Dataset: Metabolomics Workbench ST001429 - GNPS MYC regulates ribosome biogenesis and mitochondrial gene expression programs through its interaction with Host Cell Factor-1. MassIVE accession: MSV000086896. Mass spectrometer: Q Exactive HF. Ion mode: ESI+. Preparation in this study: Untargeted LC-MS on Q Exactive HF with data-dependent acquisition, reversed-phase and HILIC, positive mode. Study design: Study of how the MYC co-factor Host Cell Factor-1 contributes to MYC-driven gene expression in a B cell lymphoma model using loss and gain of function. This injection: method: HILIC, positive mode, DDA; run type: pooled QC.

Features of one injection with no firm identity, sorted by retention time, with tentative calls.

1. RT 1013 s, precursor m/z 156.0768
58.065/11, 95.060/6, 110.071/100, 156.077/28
Likely histidine, NC(Cc1c[nH]cn1)C(=O)O (C6H9N3O2, [M+H]+). Class: Carboxylic acids and derivatives.
Peak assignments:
m/z 58.065 C3H8N+ (loss of C3H2N2O2)
m/z 95.060 C5H7N2+ (loss of CH3NO2)
m/z 110.071 C5H8N3+ histidine immonium
m/z 156.077 precursor
Possible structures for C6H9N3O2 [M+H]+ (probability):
histidine, NC(Cc1c[nH]cn1)C(=O)O, p=0.90
not listed, p=0.10

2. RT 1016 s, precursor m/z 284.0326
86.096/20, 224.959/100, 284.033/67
Ion formula probably C9H13ClN3NaO2P+. A better scan would help confirm this.
Peak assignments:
m/z 224.959 C6H4ClN2NaO2P+ (loss of C3H9N)
m/z 284.033 precursor

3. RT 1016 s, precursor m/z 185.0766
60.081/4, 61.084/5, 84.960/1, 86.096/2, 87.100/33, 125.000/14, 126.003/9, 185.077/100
The ion is C5H15NO4P+. What was isolated is the M+1 isotope of that ion.

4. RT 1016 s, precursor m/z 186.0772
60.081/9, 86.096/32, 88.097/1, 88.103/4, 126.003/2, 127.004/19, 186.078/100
Neutral losses: C3H9N to 127.004. Small ions: 60.081 C3H10N+. No formula scored well. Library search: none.

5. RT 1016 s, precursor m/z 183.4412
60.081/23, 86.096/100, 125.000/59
No formula scored well. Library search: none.

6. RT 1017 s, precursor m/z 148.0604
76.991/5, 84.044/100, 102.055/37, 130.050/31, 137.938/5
[M+H]+ of C5H9NO4; probably glutamic acid, NC(CCC(=O)O)C(=O)O or a near isomer. Class: Carboxylic acids and derivatives.
Peak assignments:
m/z 84.044 C4H6NO+ (loss of CH2O2 + H2O)
m/z 102.055 C4H8NO2+ (loss of CH2O2)
m/z 130.050 C5H8NO3+ (loss of H2O)
Possible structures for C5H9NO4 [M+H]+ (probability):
glutamic acid, NC(CCC(=O)O)C(=O)O, p=0.46
not listed, p=0.54

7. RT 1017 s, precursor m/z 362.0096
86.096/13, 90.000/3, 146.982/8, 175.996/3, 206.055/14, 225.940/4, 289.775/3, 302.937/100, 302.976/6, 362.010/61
Reads as inorganic or metal-containing ion.

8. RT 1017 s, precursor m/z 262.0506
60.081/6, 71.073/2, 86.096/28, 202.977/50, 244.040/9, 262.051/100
Ion formula probably C9H14ClN3O2P+. This ion alone may not settle the call.
Peak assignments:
m/z 202.977 C6H5ClN2O2P+ (loss of C3H9N)
m/z 262.051 precursor

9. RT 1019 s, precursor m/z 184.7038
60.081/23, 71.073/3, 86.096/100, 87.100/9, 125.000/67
No formula scored well. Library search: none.

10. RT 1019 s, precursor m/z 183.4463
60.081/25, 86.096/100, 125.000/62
No formula scored well. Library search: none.

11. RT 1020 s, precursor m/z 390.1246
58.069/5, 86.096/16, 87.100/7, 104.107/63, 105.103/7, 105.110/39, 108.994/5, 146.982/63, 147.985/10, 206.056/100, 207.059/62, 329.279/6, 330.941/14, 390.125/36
Small ions: 104.107 C5H14NO+, 86.096 C5H12N+. No formula scored well. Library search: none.

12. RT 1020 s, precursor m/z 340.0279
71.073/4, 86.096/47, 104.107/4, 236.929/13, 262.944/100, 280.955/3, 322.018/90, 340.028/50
Neutral losses: H2O to 322.018. Small ions: 86.096 C5H12N+. No formula scored well. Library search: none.

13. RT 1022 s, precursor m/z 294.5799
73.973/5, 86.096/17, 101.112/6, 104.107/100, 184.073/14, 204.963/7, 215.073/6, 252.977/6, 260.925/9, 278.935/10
Small ions: 86.096 C5H12N+. No formula scored well. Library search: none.

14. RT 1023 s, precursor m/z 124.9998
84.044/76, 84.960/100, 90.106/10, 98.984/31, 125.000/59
The ion is C2H6O4P+. Possibly formed in the source.

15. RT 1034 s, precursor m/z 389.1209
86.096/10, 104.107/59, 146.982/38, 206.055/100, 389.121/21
Likely Phosphocholine, C[N+](C)(C)CCOP(=O)([O-])O (C5H14NO4P, [2M+Na]+). Class: Organic phosphoric acids and derivatives. This ion alone may not settle the call.
Peak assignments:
m/z 86.096 C5H12N+
m/z 104.107 C5H14NO+ choline
m/z 206.055 C5H14NNaO4P+
m/z 389.121 precursor

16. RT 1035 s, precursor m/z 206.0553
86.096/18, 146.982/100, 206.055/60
Tentatively Phosphocholine, C[N+](C)(C)CCOP(=O)([O-])O (C5H14NO4P, [M+Na]+). Class: Organic phosphoric acids and derivatives.
Peak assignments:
m/z 86.096 C5H12N+
m/z 146.982 C2H5NaO4P+ (loss of C3H9N)
m/z 206.055 precursor
Possible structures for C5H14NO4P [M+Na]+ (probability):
Phosphocholine, C[N+](C)(C)CCOP(=O)([O-])O, p=0.57
not listed, p=0.43

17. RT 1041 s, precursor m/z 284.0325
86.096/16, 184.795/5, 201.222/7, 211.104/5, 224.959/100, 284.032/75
Neutral losses: C3H9N to 224.959. No formula scored well. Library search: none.

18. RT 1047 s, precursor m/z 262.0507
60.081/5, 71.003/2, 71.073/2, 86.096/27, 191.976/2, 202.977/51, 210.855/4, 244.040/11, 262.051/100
Neutral losses: H2O to 244.040, C3H9N to 202.977. Formula candidates: C10H14Cl2N3O+ (81% of fragment height); C9H14ClN3O2P+ (81% of fragment height); C11H13NNaO3S+ (81% of fragment height). The first would be C10H13Cl2N3O as [M+H]+. Assuming C10H14Cl2N3O+: fragments: 244.040 C10H12Cl2N3+, 202.977 C7H5Cl2N2O+, 86.096 C5H12N+, 60.081 C3H10N+. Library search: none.

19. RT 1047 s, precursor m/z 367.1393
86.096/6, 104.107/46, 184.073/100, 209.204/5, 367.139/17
Ion formula probably C10H29N2O8P2+. This ion alone may not settle the call.
Peak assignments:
m/z 86.096 C5H12N+
m/z 104.107 C5H14NO+
m/z 184.073 C5H15NO4P+
m/z 367.139 precursor
